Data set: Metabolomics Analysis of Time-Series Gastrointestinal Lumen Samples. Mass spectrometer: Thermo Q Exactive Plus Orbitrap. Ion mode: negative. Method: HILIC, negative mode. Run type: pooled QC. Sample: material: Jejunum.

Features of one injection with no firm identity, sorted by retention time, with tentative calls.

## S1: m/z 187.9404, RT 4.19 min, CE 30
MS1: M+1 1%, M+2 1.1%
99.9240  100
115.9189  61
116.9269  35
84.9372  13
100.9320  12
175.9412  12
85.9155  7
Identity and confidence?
Likely inorganic or metal-containing ion. Confidence 0.80.

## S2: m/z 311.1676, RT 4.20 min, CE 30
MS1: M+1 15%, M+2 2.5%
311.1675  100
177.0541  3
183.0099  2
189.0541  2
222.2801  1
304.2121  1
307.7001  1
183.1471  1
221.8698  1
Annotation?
Ion formula C17H27O3S-; adduct and structure open. This scan alone may not settle the call.

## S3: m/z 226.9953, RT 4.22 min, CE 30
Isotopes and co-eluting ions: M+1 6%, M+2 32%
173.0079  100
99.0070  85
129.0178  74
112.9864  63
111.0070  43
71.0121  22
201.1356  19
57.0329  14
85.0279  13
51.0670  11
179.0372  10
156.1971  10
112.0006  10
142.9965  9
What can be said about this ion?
Fragment formulas: 173.0079 C6H5O6-, 99.0070 C4H3O3-. C6H8ClO7-; most likely C6H9ClO7 as [M-H]-. No structure assigned. Confidence 0.79.
Chance of each structure: O=C1OC(C(O)CO)C2(O)OC12O as [M+Cl]-: 8% | 5-[(1S)-1,2-dihydroxyethyl]-4-hydroperoxyoxolane-2,3-dione, O=C1OC(C(O)CO)C(OO)C1=O as [M+Cl]-: 7% | 5-[(1S)-1,2-dihydroxyethyl]-3,3-dihydroxyoxolane-2,4-dione, O=C1OC(C(O)CO)C(=O)C1(O)O as [M+Cl]-: 6% | O=C(O)C(O)C(O)C(Cl)C(O)C(=O)O as [M-H]- (in silico): 4% | none of these: 75%

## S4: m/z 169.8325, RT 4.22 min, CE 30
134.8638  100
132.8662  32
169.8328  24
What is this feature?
Likely inorganic or metal-containing ion. This scan alone may not settle the call. Confidence 0.78.

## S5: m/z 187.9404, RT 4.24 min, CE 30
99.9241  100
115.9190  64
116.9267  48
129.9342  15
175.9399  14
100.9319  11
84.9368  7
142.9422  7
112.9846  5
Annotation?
Likely inorganic or metal-containing ion. Confidence 0.80.

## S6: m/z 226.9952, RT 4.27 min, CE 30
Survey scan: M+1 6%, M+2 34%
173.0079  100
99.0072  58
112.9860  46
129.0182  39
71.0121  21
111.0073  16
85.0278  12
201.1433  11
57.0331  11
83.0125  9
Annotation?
C6H8ClO7-; most likely C6H9ClO7 as [M-H]-. No structure assigned. Confidence 0.79.
Chance of each structure: O=C1OC(C(O)CO)C2(O)OC12O as [M+Cl]-: 8% | 5-[(1S)-1,2-dihydroxyethyl]-4-hydroperoxyoxolane-2,3-dione, O=C1OC(C(O)CO)C(OO)C1=O as [M+Cl]-: 7% | 5-[(1S)-1,2-dihydroxyethyl]-3,3-dihydroxyoxolane-2,4-dione, O=C1OC(C(O)CO)C(=O)C1(O)O as [M+Cl]-: 6% | O=C(O)C(O)C(O)C(Cl)C(O)C(=O)O as [M-H]- (in silico): 4% | none of these: 75%

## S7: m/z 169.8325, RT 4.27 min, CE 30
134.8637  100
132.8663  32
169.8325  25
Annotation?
Likely inorganic or metal-containing ion. This scan alone may not settle the call. Confidence 0.78.

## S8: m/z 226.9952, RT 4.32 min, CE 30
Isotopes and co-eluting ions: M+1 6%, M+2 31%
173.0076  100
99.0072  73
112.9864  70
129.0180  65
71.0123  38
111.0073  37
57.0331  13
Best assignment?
Main product ions: 173.0076 C6H5O6-, 129.0180 C5H5O4-, 112.9864 C4HO4-, 111.0073 C5H3O3-, 99.0072 C4H3O3-, 71.0123 C3H3O2-. C6H8ClO7-; most likely C6H9ClO7 as [M-H]-. No structure assigned. Confidence 0.79.
Chance of each structure: O=C1OC(C(O)CO)C2(O)OC12O as [M+Cl]-: 8% | 5-[(1S)-1,2-dihydroxyethyl]-4-hydroperoxyoxolane-2,3-dione, O=C1OC(C(O)CO)C(OO)C1=O as [M+Cl]-: 7% | 5-[(1S)-1,2-dihydroxyethyl]-3,3-dihydroxyoxolane-2,4-dione, O=C1OC(C(O)CO)C(=O)C1(O)O as [M+Cl]-: 6% | O=C(O)C(O)C(O)C(Cl)C(O)C(=O)O as [M-H]- (in silico): 4% | none of these: 75%

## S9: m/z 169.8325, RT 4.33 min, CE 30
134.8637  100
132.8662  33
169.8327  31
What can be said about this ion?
Likely inorganic or metal-containing ion. Confidence 0.65.

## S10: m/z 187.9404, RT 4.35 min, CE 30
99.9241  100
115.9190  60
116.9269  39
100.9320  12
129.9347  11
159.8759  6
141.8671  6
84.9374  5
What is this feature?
Likely inorganic or metal-containing ion. Confidence 0.80.

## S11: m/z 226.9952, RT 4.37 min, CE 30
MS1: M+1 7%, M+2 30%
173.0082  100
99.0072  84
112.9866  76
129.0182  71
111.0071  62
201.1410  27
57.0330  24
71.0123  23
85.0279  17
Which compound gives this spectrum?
Assigned ions: 173.0082 C6H5O6-, 112.9866 C4HO4-, 99.0072 C4H3O3-. C6H8ClO7-; most likely C6H9ClO7 as [M-H]-. No structure assigned. Confidence 0.79.
Chance of each structure: O=C1OC(C(O)CO)C2(O)OC12O as [M+Cl]-: 8% | 5-[(1S)-1,2-dihydroxyethyl]-4-hydroperoxyoxolane-2,3-dione, O=C1OC(C(O)CO)C(OO)C1=O as [M+Cl]-: 7% | 5-[(1S)-1,2-dihydroxyethyl]-3,3-dihydroxyoxolane-2,4-dione, O=C1OC(C(O)CO)C(=O)C1(O)O as [M+Cl]-: 6% | O=C(O)C(O)C(O)C(Cl)C(O)C(=O)O as [M-H]- (in silico): 4% | none of these: 75%

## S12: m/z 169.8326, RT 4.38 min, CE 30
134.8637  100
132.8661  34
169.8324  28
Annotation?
Likely inorganic or metal-containing ion. This scan alone may not settle the call. Confidence 0.78.

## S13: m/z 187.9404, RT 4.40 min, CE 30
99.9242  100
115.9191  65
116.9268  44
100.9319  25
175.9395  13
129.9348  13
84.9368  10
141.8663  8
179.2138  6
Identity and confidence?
Likely inorganic or metal-containing ion. Confidence 0.80.

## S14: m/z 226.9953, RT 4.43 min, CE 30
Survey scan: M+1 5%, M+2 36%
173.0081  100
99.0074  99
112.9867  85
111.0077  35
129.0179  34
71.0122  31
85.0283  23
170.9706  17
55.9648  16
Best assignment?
Main product ions: 173.0081 C6H5O6-, 129.0179 C5H5O4-, 112.9867 C4HO4-, 111.0077 C5H3O3-, 99.0074 C4H3O3-, 71.0122 C3H3O2-. C6H8ClO7-; most likely C6H9ClO7 as [M-H]-. No structure assigned. Confidence 0.79.
Chance of each structure: O=C1OC(C(O)CO)C2(O)OC12O as [M+Cl]-: 8% | 5-[(1S)-1,2-dihydroxyethyl]-4-hydroperoxyoxolane-2,3-dione, O=C1OC(C(O)CO)C(OO)C1=O as [M+Cl]-: 7% | 5-[(1S)-1,2-dihydroxyethyl]-3,3-dihydroxyoxolane-2,4-dione, O=C1OC(C(O)CO)C(=O)C1(O)O as [M+Cl]-: 6% | O=C(O)C(O)C(O)C(Cl)C(O)C(=O)O as [M-H]- (in silico): 4% | none of these: 75%

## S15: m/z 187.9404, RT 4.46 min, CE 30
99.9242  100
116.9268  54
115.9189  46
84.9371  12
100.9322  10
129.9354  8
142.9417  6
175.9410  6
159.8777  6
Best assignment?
Likely inorganic or metal-containing ion. Confidence 0.80.

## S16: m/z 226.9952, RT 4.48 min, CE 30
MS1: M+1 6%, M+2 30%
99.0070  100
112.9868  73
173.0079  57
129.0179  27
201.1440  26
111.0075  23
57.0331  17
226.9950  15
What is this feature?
Main product ions: 173.0079 C6H5O6-, 129.0179 C5H5O4-, 112.9868 C4HO4-, 99.0070 C4H3O3-. C6H8ClO7-; most likely C6H9ClO7 as [M-H]-. No structure assigned. Confidence 0.78.
Chance of each structure: O=C1OC(C(O)CO)C2(O)OC12O as [M+Cl]-: 8% | 5-[(1S)-1,2-dihydroxyethyl]-4-hydroperoxyoxolane-2,3-dione, O=C1OC(C(O)CO)C(OO)C1=O as [M+Cl]-: 7% | 5-[(1S)-1,2-dihydroxyethyl]-3,3-dihydroxyoxolane-2,4-dione, O=C1OC(C(O)CO)C(=O)C1(O)O as [M+Cl]-: 6% | O=C(O)C(O)C(O)C(Cl)C(O)C(=O)O as [M-H]- (in silico): 4% | none of these: 75%

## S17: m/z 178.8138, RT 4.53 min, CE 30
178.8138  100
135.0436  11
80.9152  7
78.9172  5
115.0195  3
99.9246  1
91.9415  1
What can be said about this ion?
Likely inorganic or metal-containing ion. Confidence 0.80.

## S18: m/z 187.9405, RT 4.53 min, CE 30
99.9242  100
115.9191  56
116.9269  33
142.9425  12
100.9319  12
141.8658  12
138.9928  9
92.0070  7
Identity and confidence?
Likely inorganic or metal-containing ion. Confidence 0.80.

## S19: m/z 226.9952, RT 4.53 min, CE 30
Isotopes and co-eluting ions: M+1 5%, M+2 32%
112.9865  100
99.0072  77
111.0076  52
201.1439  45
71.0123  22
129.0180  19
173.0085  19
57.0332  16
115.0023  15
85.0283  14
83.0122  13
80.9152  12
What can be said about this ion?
Fragments: 112.9865 C4HO4-, 111.0076 C5H3O3-, 99.0072 C4H3O3-. C6H8ClO7-; most likely C6H9ClO7 as [M-H]-. No structure assigned. Confidence 0.79.
Chance of each structure: O=C1OC(C(O)CO)C2(O)OC12O as [M+Cl]-: 8% | 5-[(1S)-1,2-dihydroxyethyl]-4-hydroperoxyoxolane-2,3-dione, O=C1OC(C(O)CO)C(OO)C1=O as [M+Cl]-: 7% | 5-[(1S)-1,2-dihydroxyethyl]-3,3-dihydroxyoxolane-2,4-dione, O=C1OC(C(O)CO)C(=O)C1(O)O as [M+Cl]-: 6% | O=C(O)C(O)C(O)C(Cl)C(O)C(=O)O as [M-H]- (in silico): 4% | none of these: 75%

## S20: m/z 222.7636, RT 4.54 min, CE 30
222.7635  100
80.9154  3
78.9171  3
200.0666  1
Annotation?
Likely inorganic or metal-containing ion. This scan alone may not settle the call. Confidence 0.78.

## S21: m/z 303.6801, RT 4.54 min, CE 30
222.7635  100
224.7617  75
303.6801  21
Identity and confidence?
Likely inorganic or metal-containing ion. This scan alone may not settle the call. Confidence 0.78.

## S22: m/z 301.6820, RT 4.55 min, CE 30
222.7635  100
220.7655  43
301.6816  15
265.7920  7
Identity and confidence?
Likely inorganic or metal-containing ion. Confidence 0.80.
